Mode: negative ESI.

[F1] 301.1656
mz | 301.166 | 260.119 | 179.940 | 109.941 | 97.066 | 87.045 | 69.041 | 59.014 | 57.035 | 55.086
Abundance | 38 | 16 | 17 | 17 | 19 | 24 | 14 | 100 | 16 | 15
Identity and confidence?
The ion is C15H25O6-. A better scan would help confirm this. The spectrum may be mixed. Elutes at 10.8 min. Energy setting: 30.
Assigned peaks: 57.035 C3H5O-; 59.014 C2H3O2-; 87.045 C4H7O2-; 97.066 C6H9O-; 301.166 C15H25O6- (precursor)

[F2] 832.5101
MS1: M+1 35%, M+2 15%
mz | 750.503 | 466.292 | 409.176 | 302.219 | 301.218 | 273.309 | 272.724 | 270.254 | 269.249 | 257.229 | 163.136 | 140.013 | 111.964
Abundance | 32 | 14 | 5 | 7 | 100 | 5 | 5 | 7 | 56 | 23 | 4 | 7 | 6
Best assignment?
Tentatively the lipid PE 38:5 (C43H76NO8P, [M-H+HCOONa]-). This ion alone may not settle the call. Elutes at 10.9 min. Energy setting: 30.
Assigned peaks: 269.249 C17H33O2-; 301.218 C20H29O2-; 409.176 C19H31NaO6P-; 466.292 C20H46NNaO7P-

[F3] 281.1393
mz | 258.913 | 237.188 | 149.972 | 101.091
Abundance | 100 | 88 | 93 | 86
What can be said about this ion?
Tentative composition C15H21O5-. This ion alone may not settle the call. The spectrum may be mixed. Elutes at 10.9 min. Energy setting: 30.

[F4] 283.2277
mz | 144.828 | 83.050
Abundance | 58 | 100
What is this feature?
The ion is C17H31O3-. A better scan would help confirm this. The spectrum may be mixed. Elutes at 11.2 min. Energy setting: 30.
Assigned peaks: 83.050 C5H7O-

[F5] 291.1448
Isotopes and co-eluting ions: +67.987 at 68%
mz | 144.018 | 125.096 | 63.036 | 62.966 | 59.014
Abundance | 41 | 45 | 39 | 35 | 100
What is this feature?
The ion is C13H23O7-. This ion alone may not settle the call. Elutes at 11.4 min. Energy setting: 30.

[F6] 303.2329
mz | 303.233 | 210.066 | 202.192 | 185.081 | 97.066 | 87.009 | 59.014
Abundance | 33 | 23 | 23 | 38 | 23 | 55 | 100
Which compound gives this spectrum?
The ion is C20H31O2-. May be an in-source fragment. The spectrum may be mixed. Elutes at 11.4 min. Energy setting: 30.

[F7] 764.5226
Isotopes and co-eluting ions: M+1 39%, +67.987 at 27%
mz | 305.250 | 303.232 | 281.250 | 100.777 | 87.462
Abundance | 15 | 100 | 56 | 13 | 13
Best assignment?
The ion is C43H75NO8P-. Elutes at 11.4 min. Energy setting: 30.

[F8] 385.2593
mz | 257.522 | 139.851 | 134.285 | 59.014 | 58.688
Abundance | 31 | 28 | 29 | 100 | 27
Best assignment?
The ion is C21H37O6-. A better scan would help confirm this. The spectrum may be mixed. Elutes at 11.4 min. Energy setting: 30.

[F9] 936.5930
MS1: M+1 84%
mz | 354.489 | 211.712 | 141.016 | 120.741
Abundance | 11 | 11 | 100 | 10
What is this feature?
Tentative composition C49H88NNaO12P-. This ion alone may not settle the call. Elutes at 11.8 min. Energy setting: 30.
Assigned peaks: 141.016 C4H6NaO4-

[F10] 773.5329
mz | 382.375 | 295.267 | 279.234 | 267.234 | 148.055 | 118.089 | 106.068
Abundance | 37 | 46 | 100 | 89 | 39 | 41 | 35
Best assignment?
Tentative composition C42H78O10P-. Elutes at 11.8 min. Energy setting: 30.

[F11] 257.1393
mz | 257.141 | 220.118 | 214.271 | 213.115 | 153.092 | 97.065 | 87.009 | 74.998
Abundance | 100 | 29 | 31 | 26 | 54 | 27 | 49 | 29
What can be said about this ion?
The ion is C13H21O5-. A better scan would help confirm this. The spectrum may be mixed. Elutes at 11.8 min. Energy setting: 30.
Assigned peaks: 87.009 C3H3O3-; 97.065 C6H9O-; 153.092 C9H13O2-; 257.141 C13H21O5- (precursor)

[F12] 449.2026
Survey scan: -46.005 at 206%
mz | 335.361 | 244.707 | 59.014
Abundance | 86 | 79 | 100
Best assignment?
Tentative composition C20H33O11-. This ion alone may not settle the call. Some main peaks are unassigned, so the spectrum may be mixed. Elutes at 11.8 min. Energy setting: 30.

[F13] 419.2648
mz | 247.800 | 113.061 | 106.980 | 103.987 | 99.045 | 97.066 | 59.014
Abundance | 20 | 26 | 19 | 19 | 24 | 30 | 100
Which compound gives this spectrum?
Formula candidates: C21H39O8-, score 0.75. If C21H39O8-: assigned ions: 113.061 C6H9O2-, 99.045 C5H7O2-, 97.066 C6H9O-, 59.014 C2H3O2-. The spectrum may be mixed. Elutes at 11.9 min. Energy setting: 30.

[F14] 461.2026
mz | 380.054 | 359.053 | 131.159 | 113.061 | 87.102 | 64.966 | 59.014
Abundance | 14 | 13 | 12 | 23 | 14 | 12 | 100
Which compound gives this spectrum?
The ion is C21H33O11-. A better scan would help confirm this. The spectrum may be mixed. Elutes at 12.3 min. Energy setting: 30.
Assigned peaks: 59.014 C2H3O2-; 113.061 C6H9O2-

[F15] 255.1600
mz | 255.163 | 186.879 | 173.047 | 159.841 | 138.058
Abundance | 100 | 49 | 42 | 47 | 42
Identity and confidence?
The ion is C14H23O4-. This ion alone may not settle the call. The spectrum may be mixed. Elutes at 12.4 min. Energy setting: 30.

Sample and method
Mass spectrometer: Thermo Orbitrap ID-X Tribrid
Preparation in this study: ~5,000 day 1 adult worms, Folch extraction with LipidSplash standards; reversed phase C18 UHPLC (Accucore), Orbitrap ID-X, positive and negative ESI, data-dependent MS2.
Method: negative mode lipidomics, C18
Run type: pooled QC
Run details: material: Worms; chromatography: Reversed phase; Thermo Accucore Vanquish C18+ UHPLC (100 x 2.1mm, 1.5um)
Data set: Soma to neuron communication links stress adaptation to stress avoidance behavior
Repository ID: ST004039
